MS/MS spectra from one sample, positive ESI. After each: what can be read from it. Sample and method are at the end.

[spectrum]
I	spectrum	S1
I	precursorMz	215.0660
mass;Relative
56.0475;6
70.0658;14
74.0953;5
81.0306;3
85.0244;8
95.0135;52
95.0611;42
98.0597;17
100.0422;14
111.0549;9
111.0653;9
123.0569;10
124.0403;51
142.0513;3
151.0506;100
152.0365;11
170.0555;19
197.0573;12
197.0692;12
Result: Tentative composition C8H11N2O5+. Estimated probability 0.73. RT = 410 s.
Ranked candidates for C8H10N2O5 [M+H]+: Cc1onc(C(=O)O)c1CC(N)C(=O)O, p=0.07; Gostatin, NC1CNC(C(=O)O)=C(CC(=O)O)C1=O, p=0.05; something else, p=0.88
Peak formulas, by exact mass: 56.0475 C3H6N+; 70.0658 C4H8N+; 95.0135 C5H3O2+; 95.0611 C5H7N2+; 98.0597 C5H8NO+; 111.0549 C5H7N2O+; 124.0403 C6H6NO2+ loss of C2H5NO3; 151.0506 C7H7N2O2+ loss of CH2O2 + H2O

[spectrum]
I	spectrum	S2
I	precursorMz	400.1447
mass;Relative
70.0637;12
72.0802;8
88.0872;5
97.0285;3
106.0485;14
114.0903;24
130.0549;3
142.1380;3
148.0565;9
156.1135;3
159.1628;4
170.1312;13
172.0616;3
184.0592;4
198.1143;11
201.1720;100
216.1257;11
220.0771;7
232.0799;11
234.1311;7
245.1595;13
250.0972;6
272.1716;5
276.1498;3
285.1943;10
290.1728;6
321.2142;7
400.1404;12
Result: Ion C14H26NO12+, likely [M+H]+ of C14H25NO12; structure open. A better scan would help confirm this. Estimated probability 0.84. RT = 408 s.
Peak formulas, by exact mass: 70.0637 C4H8N+; 72.0802 C4H10N+; 106.0485 C3H8NO3+; 114.0903 C6H12NO+; 184.0592 C8H10NO4+; 232.0799 C9H14NO6+; 234.1311 C10H20NO5+; 400.1404 C14H26NO12+ (precursor)

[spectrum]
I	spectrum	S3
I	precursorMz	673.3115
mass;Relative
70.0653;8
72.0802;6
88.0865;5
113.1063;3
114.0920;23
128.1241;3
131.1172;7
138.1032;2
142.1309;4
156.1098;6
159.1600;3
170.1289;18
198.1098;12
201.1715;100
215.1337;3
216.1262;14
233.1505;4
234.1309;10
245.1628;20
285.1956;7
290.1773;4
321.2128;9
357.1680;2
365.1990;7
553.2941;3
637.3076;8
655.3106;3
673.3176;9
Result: By mass alone: 72.0802 C4H10N+, 70.0653 C4H8N+. RT = 407 s

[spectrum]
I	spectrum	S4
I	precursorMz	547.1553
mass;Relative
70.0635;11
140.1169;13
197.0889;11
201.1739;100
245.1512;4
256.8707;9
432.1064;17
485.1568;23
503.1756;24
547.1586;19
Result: Ranked ion formulas (unconfirmed): C17H33N4O12P2+ (93% of fragment height). By mass alone: 70.0635 C4H8N+. RT = 409 s

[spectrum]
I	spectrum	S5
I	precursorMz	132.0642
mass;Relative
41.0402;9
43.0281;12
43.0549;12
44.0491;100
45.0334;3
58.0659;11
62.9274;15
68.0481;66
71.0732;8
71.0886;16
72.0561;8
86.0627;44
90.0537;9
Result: [M+H]+ of C5H9NO3; a weak lead is N-acetylalanine, CC(=O)NC(C)C(=O)O or something close to it. Likely class: Carboxylic acids and derivatives. Estimated probability 0.51. RT = 407 s.
Ranked candidates for C5H9NO3 [M+H]+: N-acetylalanine, CC(=O)NC(C)C(=O)O, p=0.29; something else, p=0.71
Peak formulas, by exact mass: 41.0402 C3H5+ loss of C2H5NO3; 43.0549 C3H7+ loss of C2H3NO3; 44.0491 C2H6N+ loss of C3H4O3; 58.0659 C3H8N+ loss of C2H2O3; 68.0481 C4H6N+ loss of CH2O2 + H2O; 90.0537 C3H8NO2+ loss of C2H2O

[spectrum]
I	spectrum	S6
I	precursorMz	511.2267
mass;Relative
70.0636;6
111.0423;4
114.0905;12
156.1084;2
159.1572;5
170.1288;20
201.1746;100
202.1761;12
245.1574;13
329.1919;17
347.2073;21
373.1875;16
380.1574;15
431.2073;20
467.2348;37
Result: Mass differences fit CO2 to 467.2348. By mass alone: 70.0636 C4H8N+. RT = 408 s

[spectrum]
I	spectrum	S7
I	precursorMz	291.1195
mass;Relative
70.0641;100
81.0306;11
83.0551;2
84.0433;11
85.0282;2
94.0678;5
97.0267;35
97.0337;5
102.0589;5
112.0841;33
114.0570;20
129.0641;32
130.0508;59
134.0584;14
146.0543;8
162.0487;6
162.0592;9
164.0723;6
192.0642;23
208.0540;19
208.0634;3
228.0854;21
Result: Tentative composition C11H19N2O7+. This ion alone may not settle the call. Estimated probability 0.73. RT = 410 s.
Peak formulas, by exact mass: 70.0641 C4H8N+; 84.0433 C4H6NO+; 97.0267 C5H5O2+; 129.0641 C5H9N2O2+; 130.0508 C5H8NO3+; 134.0584 C8H8NO+; 192.0642 C10H10NO3+ loss of CH9NO4; 228.0854 C10H14NO5+ loss of CH5NO2

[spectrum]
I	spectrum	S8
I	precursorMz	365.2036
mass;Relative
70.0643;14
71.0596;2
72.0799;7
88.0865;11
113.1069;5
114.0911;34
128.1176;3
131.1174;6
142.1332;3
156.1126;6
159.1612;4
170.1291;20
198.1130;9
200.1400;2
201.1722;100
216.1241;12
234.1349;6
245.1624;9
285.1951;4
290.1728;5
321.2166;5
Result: Ranked ion formulas (unconfirmed): C19H29N2O5+ (100% of fragment height). By mass alone: 113.1069 C6H13N2+, 88.0865 C3H10N3+, 72.0799 C4H10N+, 70.0643 C4H8N+. RT = 407 s

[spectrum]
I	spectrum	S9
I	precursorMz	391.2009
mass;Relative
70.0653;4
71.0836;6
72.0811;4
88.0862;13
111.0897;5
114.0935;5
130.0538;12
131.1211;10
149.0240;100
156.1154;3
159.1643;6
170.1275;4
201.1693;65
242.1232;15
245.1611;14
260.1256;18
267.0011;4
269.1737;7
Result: Ranked ion formulas (unconfirmed): C21H28FN2O4+ (90% of fragment height). By mass alone: 88.0862 C3H10N3+, 71.0836 C5H11+. RT = 408 s

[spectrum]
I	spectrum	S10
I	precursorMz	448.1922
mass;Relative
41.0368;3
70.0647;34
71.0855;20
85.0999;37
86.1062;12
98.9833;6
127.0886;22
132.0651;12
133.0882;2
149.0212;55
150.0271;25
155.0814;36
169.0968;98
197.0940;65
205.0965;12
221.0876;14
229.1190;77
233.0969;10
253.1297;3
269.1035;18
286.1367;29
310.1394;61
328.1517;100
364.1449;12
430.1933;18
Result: By mass alone: 85.0999 C6H13+, 71.0855 C5H11+, 70.0647 C4H8N+. Often a marker: 70.0647 (proline immonium); isomers are possible. RT = 409 s

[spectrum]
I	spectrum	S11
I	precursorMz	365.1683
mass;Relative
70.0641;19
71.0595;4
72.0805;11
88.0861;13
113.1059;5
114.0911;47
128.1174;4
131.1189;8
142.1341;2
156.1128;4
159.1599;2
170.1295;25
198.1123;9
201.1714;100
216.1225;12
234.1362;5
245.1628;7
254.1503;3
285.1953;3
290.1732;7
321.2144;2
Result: Ranked ion formulas (unconfirmed): C18H25N2O6+ (98% of fragment height). By mass alone: 131.1189 C6H15N2O+, 88.0861 C3H10N3+, 72.0805 C4H10N+, 70.0641 C4H8N+. Often a marker: 70.0641 (proline immonium); isomers are possible. RT = 406 s

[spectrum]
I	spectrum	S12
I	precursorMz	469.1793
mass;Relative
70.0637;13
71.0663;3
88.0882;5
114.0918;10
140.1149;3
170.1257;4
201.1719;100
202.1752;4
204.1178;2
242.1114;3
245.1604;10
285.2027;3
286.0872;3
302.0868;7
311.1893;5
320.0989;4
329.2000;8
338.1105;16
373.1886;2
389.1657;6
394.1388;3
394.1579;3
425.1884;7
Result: By mass alone: 88.0882 C3H10N3+, 70.0637 C4H8N+. RT = 408 s

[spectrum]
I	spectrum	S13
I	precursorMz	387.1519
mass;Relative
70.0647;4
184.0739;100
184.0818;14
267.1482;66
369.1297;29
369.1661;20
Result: Ranked ion formulas (unconfirmed): C20H23N2O6+ (71% of fragment height). Mass differences fit C8H13NO5 to 184.0739. RT = 406 s

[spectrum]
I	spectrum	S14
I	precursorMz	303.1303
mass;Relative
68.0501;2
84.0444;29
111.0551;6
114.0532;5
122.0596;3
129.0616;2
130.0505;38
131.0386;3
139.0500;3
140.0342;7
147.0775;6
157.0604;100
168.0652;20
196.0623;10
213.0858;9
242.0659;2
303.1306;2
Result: Ranked ion formulas (unconfirmed): C16H19N2O4+ (88% of fragment height). By mass alone: 111.0551 C5H7N2O+, 84.0444 C4H6NO+. Often a marker: 84.0444 (glutamate or glutamine fragment); isomers are possible. RT = 410 s

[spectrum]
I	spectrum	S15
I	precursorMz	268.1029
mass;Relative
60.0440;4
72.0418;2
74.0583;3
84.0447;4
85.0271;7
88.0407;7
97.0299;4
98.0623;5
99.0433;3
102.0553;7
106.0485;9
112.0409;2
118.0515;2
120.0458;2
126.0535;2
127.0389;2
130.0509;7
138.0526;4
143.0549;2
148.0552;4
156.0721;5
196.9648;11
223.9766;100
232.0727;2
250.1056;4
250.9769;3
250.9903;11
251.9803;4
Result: By mass alone: 106.0485 C3H8NO3+, 102.0553 C4H8NO2+. RT = 410 s

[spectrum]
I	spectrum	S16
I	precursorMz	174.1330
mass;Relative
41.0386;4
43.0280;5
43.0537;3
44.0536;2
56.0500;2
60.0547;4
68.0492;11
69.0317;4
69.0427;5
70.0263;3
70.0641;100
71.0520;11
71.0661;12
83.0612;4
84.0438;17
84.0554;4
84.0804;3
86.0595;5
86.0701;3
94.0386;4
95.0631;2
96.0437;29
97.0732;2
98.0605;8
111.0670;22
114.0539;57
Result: Ranked ion formulas (unconfirmed): C6H16N5O+ (90% of fragment height). By mass alone: 69.0427 C3H5N2+. RT = 407 s

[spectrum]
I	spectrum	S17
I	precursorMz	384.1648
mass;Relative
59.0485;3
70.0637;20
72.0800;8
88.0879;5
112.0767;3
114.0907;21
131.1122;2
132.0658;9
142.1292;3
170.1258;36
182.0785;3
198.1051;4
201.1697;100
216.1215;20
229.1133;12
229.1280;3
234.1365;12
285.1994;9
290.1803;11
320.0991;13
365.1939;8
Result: By mass alone: 88.0879 C3H10N3+, 72.0800 C4H10N+, 70.0637 C4H8N+. Often a marker: 70.0637 (proline immonium); isomers are possible. RT = 406 s

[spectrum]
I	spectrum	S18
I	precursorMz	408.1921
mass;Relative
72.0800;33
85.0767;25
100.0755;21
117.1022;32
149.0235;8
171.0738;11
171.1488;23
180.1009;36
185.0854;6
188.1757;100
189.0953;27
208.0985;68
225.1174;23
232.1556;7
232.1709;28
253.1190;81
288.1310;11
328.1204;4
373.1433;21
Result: Ranked ion formulas (unconfirmed): C20H30N3O4S+ (100% of fragment height). By mass alone: 117.1022 C5H13N2O+, 85.0767 C4H9N2+, 72.0800 C4H10N+. RT = 409 s

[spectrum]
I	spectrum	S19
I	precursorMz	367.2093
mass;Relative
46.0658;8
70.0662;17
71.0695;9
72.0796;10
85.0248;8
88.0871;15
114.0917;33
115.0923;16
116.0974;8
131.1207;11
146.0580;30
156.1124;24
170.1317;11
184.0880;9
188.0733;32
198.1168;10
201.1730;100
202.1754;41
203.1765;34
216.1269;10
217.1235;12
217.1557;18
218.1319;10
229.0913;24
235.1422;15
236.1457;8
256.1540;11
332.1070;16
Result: By mass alone: 88.0871 C3H10N3+, 72.0796 C4H10N+, 70.0662 C4H8N+, 46.0658 C2H8N+. Often a marker: 70.0662 (proline immonium); isomers are possible. RT = 408 s

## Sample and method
Study design: Metabolites in vinegar were profiled by UPLC-QTOF-MS.
Preparation in this study: UPLC-QTOF-MS of vinegar, positive mode.
Sample metadata: run type: pooled QC; method: positive mode UPLC-QTOF
Data set: Analysis of metabolites in vinegar using UPLC-Qtof-MS
